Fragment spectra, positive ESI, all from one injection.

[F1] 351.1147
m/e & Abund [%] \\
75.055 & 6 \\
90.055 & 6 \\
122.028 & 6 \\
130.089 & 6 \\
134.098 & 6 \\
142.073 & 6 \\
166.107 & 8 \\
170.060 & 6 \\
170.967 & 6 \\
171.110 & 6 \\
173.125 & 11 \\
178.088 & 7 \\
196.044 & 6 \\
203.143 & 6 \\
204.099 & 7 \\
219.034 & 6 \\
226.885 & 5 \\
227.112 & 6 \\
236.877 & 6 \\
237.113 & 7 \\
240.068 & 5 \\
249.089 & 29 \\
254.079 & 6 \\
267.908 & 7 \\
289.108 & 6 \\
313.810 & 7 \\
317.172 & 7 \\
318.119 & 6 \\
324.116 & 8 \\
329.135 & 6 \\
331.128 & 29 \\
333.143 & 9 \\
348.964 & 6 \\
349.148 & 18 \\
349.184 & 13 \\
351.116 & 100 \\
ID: Low-mass fragments fit 90.055 C3H8NO2+, 75.055 C2H7N2O+. It comes off at 2.2 min.

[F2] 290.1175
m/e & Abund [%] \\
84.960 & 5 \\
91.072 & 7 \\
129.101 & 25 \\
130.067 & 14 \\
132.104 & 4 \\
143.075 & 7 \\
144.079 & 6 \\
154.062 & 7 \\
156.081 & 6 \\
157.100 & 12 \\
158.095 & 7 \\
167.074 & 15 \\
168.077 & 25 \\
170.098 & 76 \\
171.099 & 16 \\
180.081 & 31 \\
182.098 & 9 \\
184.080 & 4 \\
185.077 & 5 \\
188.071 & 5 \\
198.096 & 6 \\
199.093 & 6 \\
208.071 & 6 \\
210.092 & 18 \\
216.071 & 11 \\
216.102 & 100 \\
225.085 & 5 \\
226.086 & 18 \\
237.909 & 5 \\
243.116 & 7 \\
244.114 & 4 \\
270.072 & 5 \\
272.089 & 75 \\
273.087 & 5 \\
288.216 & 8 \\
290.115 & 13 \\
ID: Tentative composition C19H16NO2+. It comes off at 2.4 min.

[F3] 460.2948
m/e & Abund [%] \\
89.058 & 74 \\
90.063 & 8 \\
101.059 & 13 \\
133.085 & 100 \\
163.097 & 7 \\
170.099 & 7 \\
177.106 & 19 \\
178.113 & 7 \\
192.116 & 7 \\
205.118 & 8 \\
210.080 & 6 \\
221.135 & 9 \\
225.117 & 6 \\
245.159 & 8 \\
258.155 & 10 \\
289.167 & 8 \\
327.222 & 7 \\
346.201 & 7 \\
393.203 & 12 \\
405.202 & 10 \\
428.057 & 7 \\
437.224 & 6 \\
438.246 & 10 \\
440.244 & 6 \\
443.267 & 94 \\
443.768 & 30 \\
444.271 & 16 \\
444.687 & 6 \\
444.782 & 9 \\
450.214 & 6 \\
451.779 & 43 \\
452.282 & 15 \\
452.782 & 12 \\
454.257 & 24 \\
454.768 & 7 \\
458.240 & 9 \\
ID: Losses from the precursor: NH3 to 443.267. Low-mass fragments fit 89.058 C4H9O2+. It comes off at 3.2 min.

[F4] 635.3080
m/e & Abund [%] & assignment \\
133.086 & 7 &  \\
164.072 & 2 &  \\
177.112 & 4 &  \\
180.105 & 3 &  \\
269.130 & 2 &  \\
270.130 & 4 &  \\
271.147 & 2 &  \\
283.137 & 3 &  \\
284.158 & 4 & C13H22N3O4+ \\
285.161 & 2 &  \\
286.163 & 2 &  \\
287.136 & 2 &  \\
299.183 & 3 &  \\
329.147 & 2 &  \\
343.165 & 100 & C19H23N2O4+ \\
344.169 & 37 &  \\
345.177 & 8 &  \\
346.158 & 2 &  \\
353.209 & 2 &  \\
361.172 & 2 &  \\
453.253 & 2 &  \\
467.220 & 2 &  \\
469.258 & 5 &  \\
510.214 & 2 &  \\
511.216 & 3 &  \\
512.214 & 2 &  \\
525.307 & 2 &  \\
624.345 & 2 &  \\
632.337 & 2 &  \\
633.287 & 3 &  \\
633.337 & 10 &  \\
633.381 & 5 &  \\
635.305 & 53 & C34H43N4O8+ (precursor) \\
ID: Tentative composition C34H43N4O8+. This spectrum alone may not be enough to confirm it. Estimated probability 0.58. It comes off at 3.4 min.

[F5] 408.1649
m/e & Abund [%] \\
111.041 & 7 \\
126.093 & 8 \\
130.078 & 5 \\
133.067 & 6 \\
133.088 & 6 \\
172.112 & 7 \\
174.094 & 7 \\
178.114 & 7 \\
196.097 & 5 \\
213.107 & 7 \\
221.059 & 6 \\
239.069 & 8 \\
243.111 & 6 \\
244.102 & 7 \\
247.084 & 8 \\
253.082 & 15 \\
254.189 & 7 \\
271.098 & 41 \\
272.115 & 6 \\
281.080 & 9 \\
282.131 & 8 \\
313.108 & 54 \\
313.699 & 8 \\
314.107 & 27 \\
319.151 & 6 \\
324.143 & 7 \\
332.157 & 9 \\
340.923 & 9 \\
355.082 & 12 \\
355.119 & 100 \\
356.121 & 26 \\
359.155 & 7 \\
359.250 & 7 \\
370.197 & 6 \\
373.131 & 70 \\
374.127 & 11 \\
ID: Tentative composition C20H26NO8+. It comes off at 3.4 min.

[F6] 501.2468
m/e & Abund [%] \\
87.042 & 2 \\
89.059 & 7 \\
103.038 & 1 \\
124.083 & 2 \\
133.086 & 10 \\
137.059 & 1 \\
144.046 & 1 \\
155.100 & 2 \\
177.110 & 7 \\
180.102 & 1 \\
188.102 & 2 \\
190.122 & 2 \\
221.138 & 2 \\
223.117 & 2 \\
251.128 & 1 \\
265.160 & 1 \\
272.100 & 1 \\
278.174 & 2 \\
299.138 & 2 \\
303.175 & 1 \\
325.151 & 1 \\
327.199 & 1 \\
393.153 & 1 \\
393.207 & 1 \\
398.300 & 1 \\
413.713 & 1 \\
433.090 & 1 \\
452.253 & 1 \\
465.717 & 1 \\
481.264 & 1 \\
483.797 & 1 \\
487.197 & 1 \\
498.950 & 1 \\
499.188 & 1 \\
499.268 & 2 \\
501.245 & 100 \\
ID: Composition C26H38NaO8+; not identified further. Another ion of the same compound would help confirm this. It comes off at 3.7 min.

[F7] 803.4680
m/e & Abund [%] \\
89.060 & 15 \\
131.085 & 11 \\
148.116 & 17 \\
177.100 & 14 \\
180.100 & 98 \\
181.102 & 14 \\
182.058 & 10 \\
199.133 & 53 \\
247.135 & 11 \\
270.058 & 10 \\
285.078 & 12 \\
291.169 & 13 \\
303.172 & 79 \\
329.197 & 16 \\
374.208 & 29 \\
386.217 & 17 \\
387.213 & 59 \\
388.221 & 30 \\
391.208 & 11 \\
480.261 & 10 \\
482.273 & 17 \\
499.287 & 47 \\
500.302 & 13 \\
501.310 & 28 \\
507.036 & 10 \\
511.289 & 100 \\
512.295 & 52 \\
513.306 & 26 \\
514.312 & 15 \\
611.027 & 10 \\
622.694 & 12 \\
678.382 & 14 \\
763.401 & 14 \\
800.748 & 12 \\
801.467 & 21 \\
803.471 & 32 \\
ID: Low-mass fragments fit 131.085 C10H11+, 89.060 C4H9O2+. It comes off at 4.3 min.

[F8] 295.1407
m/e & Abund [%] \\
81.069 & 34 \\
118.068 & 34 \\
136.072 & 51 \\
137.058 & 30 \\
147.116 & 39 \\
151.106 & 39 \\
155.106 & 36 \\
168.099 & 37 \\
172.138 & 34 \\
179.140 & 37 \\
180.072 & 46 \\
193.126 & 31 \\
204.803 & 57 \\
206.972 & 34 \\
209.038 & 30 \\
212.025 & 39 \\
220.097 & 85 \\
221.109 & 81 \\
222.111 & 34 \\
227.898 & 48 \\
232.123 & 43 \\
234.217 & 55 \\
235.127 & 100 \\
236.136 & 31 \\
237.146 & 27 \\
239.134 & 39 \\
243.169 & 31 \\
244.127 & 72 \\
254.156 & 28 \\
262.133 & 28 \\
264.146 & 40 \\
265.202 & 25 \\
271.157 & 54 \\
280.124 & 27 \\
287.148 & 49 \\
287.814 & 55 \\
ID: Low-mass fragments fit 151.106 C5H15N2O3+, 147.116 C11H15+, 81.069 C6H9+. It comes off at 4.5 min.

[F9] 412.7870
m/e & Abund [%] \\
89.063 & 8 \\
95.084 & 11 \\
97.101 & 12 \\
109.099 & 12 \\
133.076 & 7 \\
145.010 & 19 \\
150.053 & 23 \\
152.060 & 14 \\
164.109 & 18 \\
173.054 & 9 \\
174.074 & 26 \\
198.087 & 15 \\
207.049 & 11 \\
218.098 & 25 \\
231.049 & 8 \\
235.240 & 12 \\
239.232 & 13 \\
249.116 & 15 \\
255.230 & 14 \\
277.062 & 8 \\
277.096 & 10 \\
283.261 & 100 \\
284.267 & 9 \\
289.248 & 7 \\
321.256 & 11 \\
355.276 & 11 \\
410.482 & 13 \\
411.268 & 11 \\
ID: Low-mass fragments fit 173.054 C6H9N2O4+, 97.101 C7H13+. It comes off at 7.4 min.

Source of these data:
Source: Homo sapiens
MS platform: maXis impact HD
Extract: 90% ethanol-water
Material: stool (fecal swab)
Method: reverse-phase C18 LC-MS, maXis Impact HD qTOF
Dataset: American Gut Phase 1 - Metabolomics
